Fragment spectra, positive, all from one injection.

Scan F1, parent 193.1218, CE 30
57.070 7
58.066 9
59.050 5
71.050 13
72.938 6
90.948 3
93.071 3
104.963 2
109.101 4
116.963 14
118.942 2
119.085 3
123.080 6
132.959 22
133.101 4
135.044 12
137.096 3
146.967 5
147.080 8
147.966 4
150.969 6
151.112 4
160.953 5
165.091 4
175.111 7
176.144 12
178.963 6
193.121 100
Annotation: Precursor loses H2O to 175.111, C2H4 to 165.091, C2H2O to 151.112, C2H6O to 147.080. Low-mass fragments fit 151.112 C10H15O+, 147.080 C10H11O+, 137.096 C9H13O+, 109.101 C8H13+, 93.071 C7H9+, 57.070 C4H9+. No confident formula. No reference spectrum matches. It comes off at 823 s.

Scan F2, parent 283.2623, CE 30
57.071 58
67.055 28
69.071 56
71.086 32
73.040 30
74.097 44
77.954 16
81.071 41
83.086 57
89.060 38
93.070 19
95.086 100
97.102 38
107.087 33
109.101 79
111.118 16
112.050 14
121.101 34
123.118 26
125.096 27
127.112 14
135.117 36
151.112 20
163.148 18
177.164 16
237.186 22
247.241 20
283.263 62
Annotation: C18H35O2+; most likely C18H34O2 as [M+H]+. No structure assigned. It comes off at 824 s.
Assigned peaks: 57.071 C4H9+; 67.055 C5H7+; 69.071 C5H9+; 71.086 C5H11+; 81.071 C6H9+; 83.086 C6H11+; 93.070 C7H9+; 95.086 C7H11+; 97.102 C7H13+; 107.087 C8H11+; 109.101 C8H13+; 111.118 C8H15+; 121.101 C9H13+; 123.118 C9H15+; 125.096 C8H13O+; 127.112 C8H15O+; 135.117 C10H15+; 151.112 C10H15O+; 283.263 C18H35O2+ (precursor)

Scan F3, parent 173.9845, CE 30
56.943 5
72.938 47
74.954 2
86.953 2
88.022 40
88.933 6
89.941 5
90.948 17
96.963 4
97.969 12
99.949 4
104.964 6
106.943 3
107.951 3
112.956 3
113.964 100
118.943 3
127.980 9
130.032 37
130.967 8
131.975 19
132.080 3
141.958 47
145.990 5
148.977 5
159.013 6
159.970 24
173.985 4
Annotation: Reads as inorganic or metal-containing ion. It comes off at 824 s.

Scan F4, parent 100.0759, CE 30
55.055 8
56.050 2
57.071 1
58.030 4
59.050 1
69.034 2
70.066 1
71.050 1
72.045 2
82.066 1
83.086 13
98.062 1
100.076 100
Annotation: Ion formula probably C5H10NO+. It comes off at 824 s.
Assigned peaks: 55.055 C4H7+ (CH3NO lost); 56.050 C3H6N+ (C2H4O lost); 57.071 C4H9+ (HNCO lost); 58.030 C2H4NO+ (C3H6 lost); 59.050 C3H7O+ (C2H3N lost); 69.034 C4H5O+ (CH5N lost); 70.066 C4H8N+ (CH2O lost); 71.050 C4H7O+ (CH3N lost); 72.045 C3H6NO+ (C2H4 lost); 82.066 C5H8N+ (H2O lost); 100.076 C5H10NO+ (precursor)

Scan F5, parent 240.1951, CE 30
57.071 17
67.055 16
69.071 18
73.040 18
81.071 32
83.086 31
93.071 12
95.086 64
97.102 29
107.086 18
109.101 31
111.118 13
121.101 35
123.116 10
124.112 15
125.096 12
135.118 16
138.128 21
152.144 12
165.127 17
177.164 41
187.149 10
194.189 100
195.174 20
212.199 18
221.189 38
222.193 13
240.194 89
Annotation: Low-mass fragments fit 152.144 C10H18N+, 138.128 C9H16N+, 135.118 C10H15+, 125.096 C8H13O+, 124.112 C8H14N+, 111.118 C8H15+, 109.101 C8H13+, 107.086 C8H11+, 97.102 C7H13+, 95.086 C7H11+, 93.071 C7H9+, 83.086 C6H11+. No confident formula. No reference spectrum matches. It comes off at 825 s.

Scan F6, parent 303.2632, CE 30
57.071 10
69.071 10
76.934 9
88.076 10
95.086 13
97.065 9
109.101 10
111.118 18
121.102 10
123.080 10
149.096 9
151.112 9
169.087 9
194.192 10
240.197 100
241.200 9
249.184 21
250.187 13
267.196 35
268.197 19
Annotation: Low-mass fragments fit 111.118 C8H15+, 97.065 C6H9O+, 95.086 C7H11+, 88.076 C4H10NO+, 69.071 C5H9+. No confident formula. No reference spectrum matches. It comes off at 826 s.

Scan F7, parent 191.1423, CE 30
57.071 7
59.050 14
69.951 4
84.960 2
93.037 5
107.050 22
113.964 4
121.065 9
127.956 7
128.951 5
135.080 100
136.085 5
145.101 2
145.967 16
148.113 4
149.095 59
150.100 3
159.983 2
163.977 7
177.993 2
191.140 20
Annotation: The ion is C13H19O+. This scan alone may not settle the call. It comes off at 827 s.
Assigned peaks: 57.071 C4H9+; 59.050 C3H7O+; 107.050 C7H7O+ (C6H12 lost); 121.065 C8H9O+ (C5H10 lost); 135.080 C9H11O+ (C4H8 lost)

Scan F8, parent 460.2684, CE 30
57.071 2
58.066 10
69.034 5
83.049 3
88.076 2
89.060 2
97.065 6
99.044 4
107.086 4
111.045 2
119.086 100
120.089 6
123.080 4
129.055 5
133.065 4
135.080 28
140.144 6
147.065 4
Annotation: Tentative formulas, best first: C26H38NO6+ (score 0.76, explains 66%). If C26H38NO6+: main product ions: 147.065 C6H11O4+, 140.144 C9H18N+, 135.080 C9H11O+, 129.055 C6H9O3+, 123.080 C8H11O+, 119.086 C9H11+, 107.086 C8H11+, 99.044 C5H7O2+, 97.065 C6H9O+, 69.034 C4H5O+, 58.066 C3H8N+. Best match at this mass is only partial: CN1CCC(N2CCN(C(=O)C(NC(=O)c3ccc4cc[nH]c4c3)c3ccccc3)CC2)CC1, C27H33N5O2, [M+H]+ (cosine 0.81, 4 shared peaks). It comes off at 827 s.

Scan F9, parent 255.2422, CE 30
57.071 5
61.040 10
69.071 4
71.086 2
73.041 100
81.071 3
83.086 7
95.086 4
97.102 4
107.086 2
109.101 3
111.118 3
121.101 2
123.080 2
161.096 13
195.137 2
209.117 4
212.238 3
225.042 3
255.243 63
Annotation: Ion formula probably C15H31N2O+. The call may need more than this one scan. It comes off at 827 s.
Assigned peaks: 57.071 C4H9+; 69.071 C5H9+; 73.041 C2H5N2O+; 83.086 C6H11+; 95.086 C7H11+; 255.243 C15H31N2O+ (precursor)

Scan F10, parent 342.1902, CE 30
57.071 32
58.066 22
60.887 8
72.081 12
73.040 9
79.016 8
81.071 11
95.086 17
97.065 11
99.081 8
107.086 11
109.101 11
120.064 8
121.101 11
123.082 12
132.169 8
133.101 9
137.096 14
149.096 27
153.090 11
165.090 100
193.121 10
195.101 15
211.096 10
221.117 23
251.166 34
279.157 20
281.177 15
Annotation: Ion formula probably C17H28NO6+. It comes off at 828 s.

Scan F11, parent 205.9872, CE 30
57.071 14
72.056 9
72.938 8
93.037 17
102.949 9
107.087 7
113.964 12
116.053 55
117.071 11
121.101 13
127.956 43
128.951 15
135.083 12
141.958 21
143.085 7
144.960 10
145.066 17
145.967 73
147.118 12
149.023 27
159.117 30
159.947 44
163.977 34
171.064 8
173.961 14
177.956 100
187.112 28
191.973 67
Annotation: Reads as inorganic or metal-containing ion. It comes off at 828 s.

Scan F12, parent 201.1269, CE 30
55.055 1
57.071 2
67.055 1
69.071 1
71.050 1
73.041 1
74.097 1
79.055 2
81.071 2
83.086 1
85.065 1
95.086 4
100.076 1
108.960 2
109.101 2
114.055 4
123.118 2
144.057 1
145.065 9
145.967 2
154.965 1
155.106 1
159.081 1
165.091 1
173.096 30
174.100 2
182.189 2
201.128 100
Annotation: Ion formula probably C14H17O+. It comes off at 829 s.
Assigned peaks: 57.071 C4H9+; 69.071 C5H9+; 71.050 C4H7O+; 79.055 C6H7+; 81.071 C6H9+; 83.086 C6H11+; 95.086 C7H11+; 109.101 C8H13+ (C6H4O lost); 145.065 C10H9O+ (C4H8 lost); 173.096 C12H13O+ (C2H4 lost); 201.128 C14H17O+ (precursor)

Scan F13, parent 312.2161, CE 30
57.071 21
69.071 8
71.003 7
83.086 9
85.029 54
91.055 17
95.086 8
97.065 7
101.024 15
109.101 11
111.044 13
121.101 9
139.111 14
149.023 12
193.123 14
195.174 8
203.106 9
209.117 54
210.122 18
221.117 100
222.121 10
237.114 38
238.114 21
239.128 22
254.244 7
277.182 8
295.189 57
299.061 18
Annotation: C17H30NO4+; most likely C17H26O4 as [M+NH4]+. No structure assigned. It comes off at 829 s.

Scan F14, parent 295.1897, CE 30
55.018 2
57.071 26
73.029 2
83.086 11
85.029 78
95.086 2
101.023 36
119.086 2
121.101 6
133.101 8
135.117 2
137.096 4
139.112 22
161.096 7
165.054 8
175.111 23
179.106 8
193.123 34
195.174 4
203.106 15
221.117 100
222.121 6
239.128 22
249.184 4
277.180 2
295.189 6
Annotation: C17H27O4+; most likely C17H26O4 as [M+H]+. No structure assigned. It comes off at 830 s.
Assigned peaks: 57.071 C4H9+; 83.086 C6H11+; 85.029 C4H5O2+; 101.023 C4H5O3+; 121.101 C9H13+; 133.101 C10H13+; 137.096 C9H13O+; 139.112 C9H15O+; 161.096 C11H13O+; 165.054 C9H9O3+; 193.123 C12H17O2+; 239.128 C13H19O4+ (C4H8 lost); 295.189 C17H27O4+ (precursor)

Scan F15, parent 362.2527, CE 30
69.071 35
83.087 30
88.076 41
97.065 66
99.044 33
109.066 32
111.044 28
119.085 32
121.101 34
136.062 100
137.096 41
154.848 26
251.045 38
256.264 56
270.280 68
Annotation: Ion formula probably C18H36NO6+. This scan alone may not settle the call. It comes off at 830 s.
Assigned peaks: 69.071 C5H9+; 88.076 C4H10NO+; 97.065 C6H9O+; 99.044 C5H7O2+; 109.066 C7H9O+; 111.044 C6H7O2+; 119.085 C9H11+; 121.101 C9H13+; 137.096 C9H13O+; 256.264 C16H34NO+

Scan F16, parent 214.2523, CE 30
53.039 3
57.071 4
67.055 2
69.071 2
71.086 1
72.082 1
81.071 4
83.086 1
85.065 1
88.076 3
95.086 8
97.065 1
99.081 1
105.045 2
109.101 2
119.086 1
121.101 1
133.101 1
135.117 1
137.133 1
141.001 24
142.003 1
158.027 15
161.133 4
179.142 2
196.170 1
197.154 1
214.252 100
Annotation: No confident formula. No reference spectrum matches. It comes off at 830 s.

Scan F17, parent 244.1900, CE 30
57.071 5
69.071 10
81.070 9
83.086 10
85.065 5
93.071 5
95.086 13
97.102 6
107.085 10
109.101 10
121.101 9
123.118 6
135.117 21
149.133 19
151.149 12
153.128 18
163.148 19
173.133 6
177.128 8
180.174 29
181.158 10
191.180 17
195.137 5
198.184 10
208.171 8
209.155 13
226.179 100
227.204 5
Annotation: C13H26NO3+; most likely C13H25NO3 as [M+H]+. No structure assigned. Class: Fatty Acyls. It comes off at 831 s.
Ranked candidates for C13H25NO3 [M+H]+: 13-amino-13-oxotridecanoic acid, NC(=O)CCCCCCCCCCCC(=O)O (in silico) (0.21); not listed (0.79)
Assigned peaks: 57.071 C4H9+; 69.071 C5H9+; 81.070 C6H9+; 83.086 C6H11+; 85.065 C5H9O+; 93.071 C7H9+; 95.086 C7H11+; 97.102 C7H13+; 107.085 C8H11+; 109.101 C8H13+; 121.101 C9H13+; 123.118 C9H15+; 135.117 C10H15+; 149.133 C11H17+ (C2H9NO3 lost); 151.149 C11H19+ (C2H7NO3 lost); 153.128 C10H17O+ (C3H9NO2 lost); 163.148 C12H19+ (CH7NO3 lost); 173.133 C13H17+ (H9NO3 lost); 177.128 C12H17O+ (CH9NO2 lost); 180.174 C12H22N+ (CH2O2 + H2O lost); 208.171 C13H22NO+ (2 H2O lost); 209.155 C13H21O2+ (H2O + NH3 lost)

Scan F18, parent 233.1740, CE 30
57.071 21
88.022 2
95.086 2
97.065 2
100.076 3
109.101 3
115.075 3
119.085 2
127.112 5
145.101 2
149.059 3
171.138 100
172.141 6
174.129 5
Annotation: [M+H]+ of C12H24O4; best candidate, uncertain: 2-(2-hydroxyethoxy)ethyl octanoate, CCCCCCCC(=O)OCCOCCO. It comes off at 831 s.
Ranked candidates for C12H24O4 [M+H]+: 2-(2-hydroxyethoxy)ethyl octanoate, CCCCCCCC(=O)OCCOCCO (0.59); not listed (0.41)
Assigned peaks: 57.071 C4H9+; 127.112 C8H15O+; 171.138 C10H19O2+ (C2H6O2 lost)

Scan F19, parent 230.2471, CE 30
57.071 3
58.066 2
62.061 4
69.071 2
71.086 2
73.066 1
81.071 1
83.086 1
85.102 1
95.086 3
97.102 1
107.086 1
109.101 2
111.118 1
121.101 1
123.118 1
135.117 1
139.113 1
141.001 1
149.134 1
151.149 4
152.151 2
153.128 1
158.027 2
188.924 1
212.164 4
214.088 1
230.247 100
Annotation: Low-mass fragments fit 85.102 C6H13+, 71.086 C5H11+. No confident formula. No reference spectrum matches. It comes off at 832 s.

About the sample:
Sample origin: Homo sapiens
Mass spectrometer: Agilent 6545 QTOF
Sample metadata: genotype: KDM2B knockdown (shKDM2B); extract: 80% methanol; material: breast cancer cells; strain: MDA-MB-231; chromatography: Reversed phase; Agilent InfityLab Poroshell 120 SB-C18 (100 x 2.1mm, 2.7um)
Dataset: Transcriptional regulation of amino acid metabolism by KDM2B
